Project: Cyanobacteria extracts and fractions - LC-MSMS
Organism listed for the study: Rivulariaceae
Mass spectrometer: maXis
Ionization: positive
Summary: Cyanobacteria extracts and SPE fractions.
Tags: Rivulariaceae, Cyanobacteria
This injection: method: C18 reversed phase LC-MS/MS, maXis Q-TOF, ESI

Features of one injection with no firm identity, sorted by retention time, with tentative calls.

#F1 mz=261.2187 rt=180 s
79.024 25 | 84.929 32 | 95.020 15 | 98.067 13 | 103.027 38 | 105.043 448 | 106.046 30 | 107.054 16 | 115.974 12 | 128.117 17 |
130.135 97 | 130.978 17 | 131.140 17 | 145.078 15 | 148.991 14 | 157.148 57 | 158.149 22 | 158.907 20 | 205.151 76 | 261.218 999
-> Ranked ion formulas (unconfirmed): C13H29N2O3+, score 0.09.

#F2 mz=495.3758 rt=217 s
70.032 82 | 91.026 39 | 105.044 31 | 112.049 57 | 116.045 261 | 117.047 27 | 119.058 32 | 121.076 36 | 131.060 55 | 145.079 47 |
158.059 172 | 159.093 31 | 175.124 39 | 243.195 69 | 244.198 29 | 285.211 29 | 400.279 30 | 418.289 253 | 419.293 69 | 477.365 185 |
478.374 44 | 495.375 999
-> No annotation.

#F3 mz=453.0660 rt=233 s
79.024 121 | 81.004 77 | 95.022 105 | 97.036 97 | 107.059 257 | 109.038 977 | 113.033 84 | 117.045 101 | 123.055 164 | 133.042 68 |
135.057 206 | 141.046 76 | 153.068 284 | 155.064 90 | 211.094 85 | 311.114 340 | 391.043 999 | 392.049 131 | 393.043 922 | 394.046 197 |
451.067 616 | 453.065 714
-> Precursor loses C2H4O2 to 393.043.

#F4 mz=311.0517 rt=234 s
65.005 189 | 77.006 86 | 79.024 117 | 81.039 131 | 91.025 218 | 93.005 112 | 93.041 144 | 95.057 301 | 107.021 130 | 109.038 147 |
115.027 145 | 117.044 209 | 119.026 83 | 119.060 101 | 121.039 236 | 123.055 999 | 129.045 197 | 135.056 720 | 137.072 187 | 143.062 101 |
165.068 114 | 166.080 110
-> Ranked ion formulas (unconfirmed): C10H12N2NaO8+, score 0.23.

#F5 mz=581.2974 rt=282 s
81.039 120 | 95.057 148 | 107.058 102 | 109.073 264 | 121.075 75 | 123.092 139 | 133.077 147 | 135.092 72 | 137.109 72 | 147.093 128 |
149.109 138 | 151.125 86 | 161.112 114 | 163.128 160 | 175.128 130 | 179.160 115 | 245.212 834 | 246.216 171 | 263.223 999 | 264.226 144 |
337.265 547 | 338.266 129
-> No annotation.
